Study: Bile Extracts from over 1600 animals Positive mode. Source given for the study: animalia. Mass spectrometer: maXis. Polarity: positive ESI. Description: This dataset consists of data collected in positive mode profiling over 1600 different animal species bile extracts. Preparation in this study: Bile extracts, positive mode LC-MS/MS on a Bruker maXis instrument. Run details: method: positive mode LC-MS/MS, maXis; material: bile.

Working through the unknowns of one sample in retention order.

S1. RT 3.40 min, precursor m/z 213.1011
strong (>30%): 213.1034 [C13H13N2O+ precursor]
medium (5-30%): 185.1062 [C12H13N2+] 157.0755 [C10H9N2+] 103.0497 185.0697 [C11H9N2O+]
weak (<5%): 137.0639 144.0654 184.1747 186.1160 166.0283 151.0144
Assignment: Ion C13H13N2O+, likely [M+H]+ of C13H12N2O; structure open.

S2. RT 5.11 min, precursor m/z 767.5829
strong (>30%): 357.2779 [C24H37O2+]
medium (5-30%): 358.2811 161.1312 [C12H17+] 175.1482 [C13H19+] 189.1667 181.1213 [C11H17O2+] 215.1816 247.1716 201.1636 [C15H21+] 221.1564 243.2139
weak (<5%): 275.2010 [C18H27O2+] 339.2634 195.1431 261.1836 [C17H25O2+] 207.1346 321.2615 [C17H37O5+] 229.1944
Assignment: Tentatively CC(CCC(=O)OC1CCC2(C)C(CCC3C2CC(O)C2(C)C(C(C)CCC(=O)O)CCC32)C1)C1CCC2C3CCC4CC(O)CCC4(C)C3CC(O)C12C or a related isomer (C48H78O7, [M+H]+). Likely class: Steroids and steroid derivatives.
Possible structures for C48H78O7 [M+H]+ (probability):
- CC(CCC(=O)OC1CCC2(C)C(C1)CC(O)C1C2CCC2(C)C(C(C)CCC(=O)O)CCC12)C1CCC2C3C(O)CC4CC(O)CCC4(C)C3CCC12C, p=0.12
- CC(CCC(=O)OC1CCC2(C)C(CCC3C2CC(O)C2(C)C(C(C)CCC(=O)O)CCC32)C1)C1CCC2C3CCC4CC(O)CCC4(C)C3CC(O)C12C, p=0.08
- CC(CCC(=O)O)C1CCC2C3C(O)CC4CC(OC(=O)CCC(C)C5CCC6C7CCC8CC(O)CCC8(C)C7CC(O)C56C)CCC4(C)C3CCC12C, p=0.03
- CC(CCC(=O)OC1CCC2(C)C(C1)CC(O)C1C2CCC2(C)C(C(C)CCC(=O)O)CCC12)C1CCC2C3CC(O)C4CC(O)CCC4(C)C3CCC12C, p=0.03
- CC(CCC(=O)OC1CC2CC(O)CCC2(C)C2CCC3(C)C(C(C)CCC(=O)O)CCC3C12)C1CCC2C3C(O)CC4CC(O)CCC4(C)C3CCC12C, p=0.03
- not listed, p=0.71

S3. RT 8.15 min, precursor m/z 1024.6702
strong (>30%): 264.2670 [C18H34N+] 520.5039
medium (5-30%): 265.2778 521.5000 282.2759 283.2842 502.5018 [C34H64NO+] 538.5093 226.9516 491.4875 200.9562 1008.6632 135.0041 522.5072 521.4385 682.5322 158.9461 368.3642
Assignment: Tentatively iGb3Cer d18:1/16:0, CCCCCCCCCCCCCC=CC(O)C(COC1OC(CO)C(OC2OC(CO)C(O)C(OC3OC(CO)C(O)C(O)C3O)C2O)C(O)C1O)NC(=O)CCCCCCCCCCCCCCC or a related isomer (C52H97NO18, [M+H]+).
Possible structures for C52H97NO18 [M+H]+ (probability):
- iGb3Cer d18:1/16:0, CCCCCCCCCCCCCC=CC(O)C(COC1OC(CO)C(OC2OC(CO)C(O)C(OC3OC(CO)C(O)C(O)C3O)C2O)C(O)C1O)NC(=O)CCCCCCCCCCCCCCC, p=0.20
- CCCCCCCCCCCCCC=CC(O)C(COC1OC(CO)C(OC2OC(CO)C(OC3OC(CO)C(O)C(O)C3O)C(O)C2O)C(O)C1O)NC(=O)CCCCCCCCCCCCCCC, p=0.15
- CCCCCCCCCCCCCC=CC(O)C(COC1OC(COC2OC(COC3OC(CO)C(O)C(O)C3O)C(O)C(O)C2O)C(O)C(O)C1O)NC(=O)CCCCCCCCCCCCCCC, p=0.08
- CCCCCCCCCCCCCCCCCCCCCCCCCC=CC(O)C(COC1OC(CO)C(OC2OC(CO)C(OC3OC(CO)C(O)C(O)C3O)C(O)C2O)C(O)C1O)NC(=O)CCC, p=0.05
- CCCCCCCCCCCCCCCCCCCCCCCCC=CC(O)C(COC1OC(CO)C(OC2OC(CO)C(OC3OC(CO)C(O)C(O)C3O)C(O)C2O)C(O)C1O)NC(=O)CCCC, p=0.04
- not listed, p=0.48

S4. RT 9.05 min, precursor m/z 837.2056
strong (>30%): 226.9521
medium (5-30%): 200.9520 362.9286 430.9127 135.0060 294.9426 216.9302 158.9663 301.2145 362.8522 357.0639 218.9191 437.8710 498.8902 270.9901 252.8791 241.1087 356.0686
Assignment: Likely siloxane background ion. This scan alone may not settle the call.

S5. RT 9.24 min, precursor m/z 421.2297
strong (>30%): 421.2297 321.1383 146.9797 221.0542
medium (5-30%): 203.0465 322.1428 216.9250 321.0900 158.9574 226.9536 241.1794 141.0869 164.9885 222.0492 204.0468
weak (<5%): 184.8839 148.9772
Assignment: Ion formula C18H39NaO7P+; adduct and structure open. This scan alone may not settle the call. Some main peaks are unassigned, so the spectrum may be mixed.

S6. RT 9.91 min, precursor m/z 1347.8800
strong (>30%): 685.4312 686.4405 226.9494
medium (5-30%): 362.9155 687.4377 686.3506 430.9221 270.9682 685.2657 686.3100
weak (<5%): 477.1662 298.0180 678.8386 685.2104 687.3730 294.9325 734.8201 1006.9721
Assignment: Ion formula C84H126NaO8P2+; adduct and structure open. This ion alone may not settle the call. Some main peaks are unassigned, so the spectrum may be mixed.

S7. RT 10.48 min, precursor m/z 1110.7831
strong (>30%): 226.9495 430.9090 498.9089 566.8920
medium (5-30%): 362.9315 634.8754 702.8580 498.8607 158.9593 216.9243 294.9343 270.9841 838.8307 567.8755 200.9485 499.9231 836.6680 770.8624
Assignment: Probably not a sample metabolite as such: salt cluster ion, C16H12O28F6Na15+.

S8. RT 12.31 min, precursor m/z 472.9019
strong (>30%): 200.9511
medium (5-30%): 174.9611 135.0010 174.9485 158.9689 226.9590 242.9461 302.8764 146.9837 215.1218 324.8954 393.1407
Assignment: Likely inorganic or metal-containing ion.

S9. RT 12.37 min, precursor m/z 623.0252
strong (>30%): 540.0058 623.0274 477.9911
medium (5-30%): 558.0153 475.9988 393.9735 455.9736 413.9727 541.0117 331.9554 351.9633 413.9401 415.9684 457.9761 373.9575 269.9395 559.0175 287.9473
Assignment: Likely inorganic or metal-containing ion. This scan alone may not settle the call.
